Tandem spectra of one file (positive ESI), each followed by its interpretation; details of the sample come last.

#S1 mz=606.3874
81.0699 (8) (C6H9+)
83.0854 (6) (C6H11+)
85.1012 (14) (C6H13+)
89.0597 (100) (C4H9O2+)
97.1011 (17) (C7H13+)
109.1016 (11) (C8H13+)
125.0960 (17) (C8H13O+)
133.0856 (57)
177.1118 (15) (C8H17O4+)
189.1116 (15) (C9H17O4+)
227.1280 (12) (C12H19O4+)
241.1788 (6) (C14H25O3+)
509.4026 (47)
526.4297 (17)
-> Likely formula C27H56O11S ([M+NH4]+, ion C27H60NO11S+). (p = 0.88). It comes off at 329 s.
Structure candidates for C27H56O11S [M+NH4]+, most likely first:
CCCCCCCCCCCCCOCCOCCOCCOCCOCCOCCOCCOS(=O)(=O)O: 0.47
other: 0.53

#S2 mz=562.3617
81.0704 (7) (C6H9+)
85.1013 (21) (C6H13+)
89.0598 (100) (C4H9O2+)
95.0857 (10) (C7H11+)
97.1011 (9) (C7H13+)
107.0857 (6) (C8H11+)
133.0860 (48)
177.1121 (20) (C8H17O4+)
250.1958 (6)
256.1076 (7)
271.2604 (9)
283.1752 (13) (C12H27O7+)
465.3791 (60) (C25H53O7+ (H3NO3S lost))
544.3492 (7)
-> Likely formula C25H52O10S ([M+NH4]+, ion C25H56NO10S+). (p = 0.90). It comes off at 329 s.
Structure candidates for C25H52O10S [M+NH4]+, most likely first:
CCCCCCCCCCCCCOCCOCCOCCOCCOCCOCCOS(=O)(=O)O: 0.47
other: 0.53

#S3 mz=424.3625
85.1013 (20) (C6H13+)
89.0598 (100)
97.1011 (3)
99.1170 (2)
107.0701 (3)
133.0859 (42)
151.0967 (3)
177.1121 (8)
195.1221 (3)
239.1490 (14) (C10H23O6+ (C12H27N lost))
257.2477 (4)
407.3365 (26) (C22H47O6+ (NH3 lost))
-> [M+NH4]+ of C22H46O6; probably Laureth-5, CCCCCCCCCCCCOCCOCCOCCOCCOCCO or a near isomer. Class: Organooxygen compounds. (p = 0.82). It comes off at 330 s.
Structure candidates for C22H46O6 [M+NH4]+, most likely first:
Laureth-5, CCCCCCCCCCCCOCCOCCOCCOCCOCCO: 0.82
other: 0.18

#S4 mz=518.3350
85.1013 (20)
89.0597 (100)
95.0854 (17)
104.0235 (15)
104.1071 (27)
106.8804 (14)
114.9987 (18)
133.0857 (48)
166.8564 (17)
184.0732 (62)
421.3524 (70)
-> Low-mass fragments fit 104.1071 C5H14NO+, 95.0854 C7H11+, 89.0597 C4H9O2+, 85.1013 C6H13+. No formula scored well. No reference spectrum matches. It comes off at 330 s.

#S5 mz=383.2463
85.1013 (11) (C6H13+)
89.0598 (63) (C4H9O2+)
90.0631 (3)
107.0703 (100) (C4H11O3+)
124.9903 (2)
133.0859 (4)
366.2925 (4)
-> [M+H]+ of C18H38O6S; a weak lead is 2-(2-tetradecoxyethoxy)ethyl hydrogen sulfate, CCCCCCCCCCCCCCOCCOCCOS(=O)(=O)O or something close to it. (p = 0.63). It comes off at 330 s.
Structure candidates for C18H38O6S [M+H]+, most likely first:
2-(2-tetradecoxyethoxy)ethyl hydrogen sulfate, CCCCCCCCCCCCCCOCCOCCOS(=O)(=O)O: 0.63
other: 0.37

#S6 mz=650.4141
83.0860 (4)
85.1012 (18) (C6H13+)
87.0441 (7) (C4H7O2+)
89.0597 (100) (C4H9O2+)
97.1011 (4) (C7H13+)
117.0908 (6) (C6H13O2+)
125.0959 (4) (C8H13O+)
133.0860 (48)
177.1124 (11) (C8H17O4+)
271.2640 (5) (C17H35O2+)
315.2899 (4) (C19H39O3+)
371.2292 (7)
553.4315 (47) (C29H61O9+ (H3NO3S lost))
570.4571 (25)
-> [M+NH4]+ of C29H60O12S; a weak lead is CCCCCCCCCCCCCOCCOCCOCCOCCOCCOCCOCCOCCOS(=O)(=O)O or something close to it. (p = 0.51). It comes off at 332 s.
Structure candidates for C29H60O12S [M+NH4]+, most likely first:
CCCCCCCCCCCCCOCCOCCOCCOCCOCCOCCOCCOCCOS(=O)(=O)O: 0.40
other: 0.60

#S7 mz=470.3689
85.1013 (21) (C6H13+)
87.0442 (3)
89.0598 (100) (C4H9O2+)
117.0910 (4) (C6H13O2+)
127.1481 (3)
133.0859 (48)
171.1743 (4) (C11H23O+)
177.1121 (14) (C8H17O4+)
215.2007 (8) (C13H27O2+)
221.1380 (2)
259.2270 (6)
327.2014 (9) (C14H31O8+ (C9H21N lost))
453.3418 (20) (C23H49O8+ (NH3 lost))
-> Tentatively CCCCCCCCCOCCOCCOCCOCCOCCOCCOCCO (C23H48O8, [M+NH4]+). Class: Organooxygen compounds. (p = 0.62). It comes off at 332 s.
Structure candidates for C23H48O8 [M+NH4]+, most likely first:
CCCCCCCCCOCCOCCOCCOCCOCCOCCOCCO: 0.62
other: 0.38

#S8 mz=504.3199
85.1013 (19) (C6H13+)
89.0598 (99) (C4H9O2+)
97.1015 (4)
99.1171 (2)
133.0859 (56)
151.0969 (3)
177.1122 (11) (C8H17O4+)
195.1234 (4)
239.1489 (21) (C10H23O6+)
257.2480 (7) (C16H33O2+)
301.2748 (3)
407.3368 (100) (C22H47O6+ (H3NO3S lost))
422.1953 (8)
424.3653 (2)
-> [M+NH4]+ of C22H46O9S; probably C12-alkyl-5-ethoxy-sulfate, CCCCCCCCCCCCOCCOCCOCCOCCOCCOS(=O)(=O)O or a near isomer. Class: Organic sulfuric acids and derivatives. (p = 0.74). It comes off at 332 s.
Structure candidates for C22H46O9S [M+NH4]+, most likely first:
C12-alkyl-5-ethoxy-sulfate, CCCCCCCCCCCCOCCOCCOCCOCCOCCOS(=O)(=O)O: 0.74
other: 0.26

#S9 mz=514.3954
85.1013 (21) (C6H13+)
87.0441 (4) (C4H7O2+)
89.0598 (100) (C4H9O2+)
117.0910 (5) (C6H13O2+)
127.1481 (3)
133.0859 (47)
171.1743 (3)
177.1121 (15) (C8H17O4+)
215.2005 (10) (C13H27O2+)
259.2266 (5) (C15H31O3+)
327.2004 (2)
371.2276 (7) (C16H35O9+ (C9H21N lost))
497.3683 (17) (C25H53O9+ (NH3 lost))
514.3929 (3) (C25H56NO9+ precursor)
-> Tentatively CCCCCCCCCOCCOCCOCCOCCOCCOCCOCCOCCO (C25H52O9, [M+NH4]+). (p = 0.65). It comes off at 332 s.
Structure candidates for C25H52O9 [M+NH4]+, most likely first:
CCCCCCCCCOCCOCCOCCOCCOCCOCCOCCOCCO: 0.65
other: 0.35

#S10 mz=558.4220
85.1013 (20) (C6H13+)
87.0441 (7) (C4H7O2+)
89.0598 (100) (C4H9O2+)
117.0909 (5) (C6H13O2+)
127.1479 (3)
133.0859 (39)
171.1736 (3)
177.1122 (12) (C8H17O4+)
215.2011 (7) (C13H27O2+)
221.1381 (3)
259.2278 (4)
415.2556 (3)
541.3936 (10) (C27H57O10+ (NH3 lost))
558.4243 (3) (C27H60NO10+ precursor)
-> Tentatively CCCCCCCCCOCCOCCOCCOCCOCCOCCOCCOCCOCCO (C27H56O10, [M+NH4]+). Class: Organooxygen compounds. (p = 0.70). It comes off at 333 s.
Structure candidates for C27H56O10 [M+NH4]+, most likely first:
CCCCCCCCCOCCOCCOCCOCCOCCOCCOCCOCCOCCO: 0.70
other: 0.30

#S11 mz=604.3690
83.0856 (13) (C6H11+)
97.1012 (44) (C7H13+)
107.0855 (14) (C8H11+)
109.1012 (33) (C8H13+)
125.0961 (67) (C8H13O+)
171.1015 (13) (C9H15O3+)
189.1121 (59) (C9H17O4+)
227.1279 (100) (C12H19O4+)
381.2270 (11) (C21H33O6+)
397.2219 (26) (C21H33O7+)
399.2378 (52) (C21H35O7+)
415.2327 (20) (C21H35O8+ (C9H19NO3 lost))
551.3207 (12) (C30H47O9+ (2 H2O + NH3 lost))
569.3318 (30) (C30H49O10+ (H2O + NH3 lost))
-> Best ion formula, uncertain: C30H54NO11+. It comes off at 333 s.

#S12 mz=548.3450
85.1013 (16) (C6H13+)
89.0597 (100) (C4H9O2+)
97.1012 (5) (C7H13+)
99.1169 (3)
117.0911 (3)
133.0859 (47)
177.1121 (13) (C8H17O4+)
195.1221 (2)
239.1482 (2)
257.2473 (6) (C16H33O2+)
283.1745 (12) (C12H27O7+)
301.2748 (3)
451.3630 (54) (C24H51O7+ (H3NO3S lost))
468.3872 (6)
-> [M+NH4]+ of C24H50O10S; a weak lead is CCCCCCCCCCCCOCCOCCOCCOCCOCCOCCOS(=O)(=O)O or something close to it. (p = 0.70). It comes off at 333 s.
Structure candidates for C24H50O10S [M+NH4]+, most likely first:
CCCCCCCCCCCCOCCOCCOCCOCCOCCOCCOS(=O)(=O)O: 0.70
other: 0.30

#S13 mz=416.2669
85.1012 (18) (C6H13+)
89.0598 (92) (C4H9O2+)
91.0542 (10) (C7H7+)
93.0697 (4) (C7H9+)
97.1014 (5) (C7H13+)
119.0855 (6) (C9H11+)
121.0648 (38) (C8H9O+)
125.0963 (4) (C8H13O+)
133.0860 (27)
149.0962 (100) (C10H13O+)
151.0965 (61) (C6H15O4+)
207.1375 (8) (C13H19O2+)
319.2845 (54) (C18H39O4+ (H3NO3S lost))
416.2659 (6) (C18H42NO7S+ precursor)
-> [M+NH4]+ of C18H38O7S; a weak lead is 2-[2-(2-dodecoxyethoxy)ethoxy]ethyl hydrogen sulfate, CCCCCCCCCCCCOCCOCCOCCOS(=O)(=O)O or something close to it. Class: Organic sulfuric acids and derivatives. A better scan would help confirm this. (p = 0.60). It comes off at 334 s.
Structure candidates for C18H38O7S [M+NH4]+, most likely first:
2-[2-(2-dodecoxyethoxy)ethoxy]ethyl hydrogen sulfate, CCCCCCCCCCCCOCCOCCOCCOS(=O)(=O)O: 0.60
other: 0.40

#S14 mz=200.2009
83.0855 (1) (C6H11+ (C6H15NO lost))
85.1012 (2) (C6H13+ (C6H13NO lost))
88.0758 (16) (C4H10NO+ (C8H16 lost))
95.0855 (1) (C7H11+ (C5H15NO lost))
99.9042 (1)
102.0913 (9) (C5H12NO+ (C7H14 lost))
116.1070 (3) (C6H14NO+ (C6H12 lost))
130.1228 (1) (C7H16NO+ (C5H10 lost))
200.2008 (100) (C12H26NO+ precursor)
-> [M+H]+ of C12H25NO; probably Dodecanamide, CCCCCCCCCCCC(N)=O or a near isomer. Class: Fatty Acyls. (p = 0.82). It comes off at 336 s.
Structure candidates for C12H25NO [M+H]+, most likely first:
Dodecanamide, CCCCCCCCCCCC(N)=O: 0.82
other: 0.18

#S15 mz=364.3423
85.1013 (19) (C6H13+)
89.0598 (100)
97.1011 (2)
107.0703 (4) (C4H11O3+)
133.0859 (18)
151.0965 (35) (C6H15O4+)
347.3156 (13) (C20H43O4+ (NH3 lost))
-> [M+NH4]+ of C20H42O4; a weak lead is 2-[2-(2-tetradecoxyethoxy)ethoxy]ethanol, CCCCCCCCCCCCCCOCCOCCOCCO or something close to it. Class: Organooxygen compounds. (p = 0.61). It comes off at 336 s.
Structure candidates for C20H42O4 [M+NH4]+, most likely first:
2-[2-(2-tetradecoxyethoxy)ethoxy]ethanol, CCCCCCCCCCCCCCOCCOCCOCCO: 0.61
other: 0.39

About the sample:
Organism listed for the study: Homo sapiens
Mass spectrometer: Q Exactive
Run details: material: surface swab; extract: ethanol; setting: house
Data set: Homechem LCMS data
